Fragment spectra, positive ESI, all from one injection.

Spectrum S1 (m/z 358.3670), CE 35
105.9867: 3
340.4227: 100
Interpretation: Best ion formula, uncertain: C22H48NO2+. This scan alone may not settle the call. Much of the strong signal is not assigned to this ion. Retention 7.0 min.

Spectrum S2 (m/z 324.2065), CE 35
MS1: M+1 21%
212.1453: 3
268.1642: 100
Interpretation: Best ion formula, uncertain: C20H26N3O+. This scan alone may not settle the call. Much of the strong signal is not assigned to this ion. Retention 7.7 min.

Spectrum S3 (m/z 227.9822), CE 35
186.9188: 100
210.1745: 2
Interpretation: Reads as inorganic or metal-containing ion. This scan alone may not settle the call. Retention 7.3 min.

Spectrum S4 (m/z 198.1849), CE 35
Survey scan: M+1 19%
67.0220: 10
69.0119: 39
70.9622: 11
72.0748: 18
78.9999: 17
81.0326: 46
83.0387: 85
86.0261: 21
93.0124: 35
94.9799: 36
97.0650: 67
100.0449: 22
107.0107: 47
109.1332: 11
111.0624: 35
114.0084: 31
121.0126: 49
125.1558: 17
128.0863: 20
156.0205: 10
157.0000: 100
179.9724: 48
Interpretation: Best ion formula, uncertain: C12H24NO+. Much of the strong signal is not assigned to this ion. Retention 8.0 min.

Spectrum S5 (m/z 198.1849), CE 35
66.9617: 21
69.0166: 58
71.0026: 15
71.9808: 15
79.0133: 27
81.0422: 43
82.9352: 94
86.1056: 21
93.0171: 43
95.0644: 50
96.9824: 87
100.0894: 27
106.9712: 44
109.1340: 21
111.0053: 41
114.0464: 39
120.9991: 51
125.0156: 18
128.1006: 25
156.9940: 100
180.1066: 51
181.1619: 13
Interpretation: Best ion formula, uncertain: C12H24NO+. Much of the strong signal is not assigned to this ion. Retention 7.4 min.

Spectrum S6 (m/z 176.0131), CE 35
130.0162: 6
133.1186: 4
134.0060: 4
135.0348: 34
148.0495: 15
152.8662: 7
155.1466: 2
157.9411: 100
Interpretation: Reads as inorganic or metal-containing ion. This scan alone may not settle the call. Retention 7.9 min.

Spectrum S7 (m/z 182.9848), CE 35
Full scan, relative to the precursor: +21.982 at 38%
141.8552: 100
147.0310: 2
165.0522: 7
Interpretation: Reads as inorganic or metal-containing ion. Retention 8.0 min.

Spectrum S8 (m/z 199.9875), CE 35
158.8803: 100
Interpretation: Reads as inorganic or metal-containing ion. This scan alone may not settle the call. Retention 7.2 min.

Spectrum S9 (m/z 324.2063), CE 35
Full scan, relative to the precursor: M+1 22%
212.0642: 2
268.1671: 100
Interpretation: Best ion formula, uncertain: C20H26N3O+. This scan alone may not settle the call. Retention 7.6 min.

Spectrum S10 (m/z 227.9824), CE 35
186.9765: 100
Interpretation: Reads as inorganic or metal-containing ion. This scan alone may not settle the call. Retention 6.8 min.

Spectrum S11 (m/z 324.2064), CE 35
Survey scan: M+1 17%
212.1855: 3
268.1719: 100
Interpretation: Best ion formula, uncertain: C20H26N3O+. This scan alone may not settle the call. Retention 7.6 min.

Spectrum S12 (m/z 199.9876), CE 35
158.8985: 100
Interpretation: Reads as inorganic or metal-containing ion. This scan alone may not settle the call. Retention 7.6 min.

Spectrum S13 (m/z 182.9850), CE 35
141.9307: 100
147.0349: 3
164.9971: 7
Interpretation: Reads as inorganic or metal-containing ion. Retention 7.1 min.

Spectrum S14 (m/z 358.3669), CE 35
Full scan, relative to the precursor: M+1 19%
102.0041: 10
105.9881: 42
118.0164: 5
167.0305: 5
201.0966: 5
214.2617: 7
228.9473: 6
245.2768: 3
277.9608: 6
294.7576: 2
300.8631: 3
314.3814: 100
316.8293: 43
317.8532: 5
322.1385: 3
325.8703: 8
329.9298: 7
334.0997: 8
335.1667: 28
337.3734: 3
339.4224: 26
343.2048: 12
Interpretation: Best ion formula, uncertain: C22H48NO2+. This scan alone may not settle the call. Much of the strong signal is not assigned to this ion. Retention 8.0 min.

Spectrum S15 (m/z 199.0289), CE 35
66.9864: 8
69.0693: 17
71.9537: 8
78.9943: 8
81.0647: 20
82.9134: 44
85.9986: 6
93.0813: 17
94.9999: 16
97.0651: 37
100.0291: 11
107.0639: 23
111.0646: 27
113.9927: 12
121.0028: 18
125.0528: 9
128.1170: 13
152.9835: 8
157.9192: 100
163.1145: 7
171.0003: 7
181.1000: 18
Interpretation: Formula: undetermined. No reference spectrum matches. Retention 7.4 min.

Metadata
Listed for the study as a whole: Petroselinum crispum, blank sample
Instrument: LTQ-FT (Thermo Fisher Scientific)
Run details: cultivar: Paramount; tissue: shoot; organism: Petroselinum crispum; treatment: cultivation shelf grown, 15N labeled
Dataset: LC-MS analysis of parsley
Accession: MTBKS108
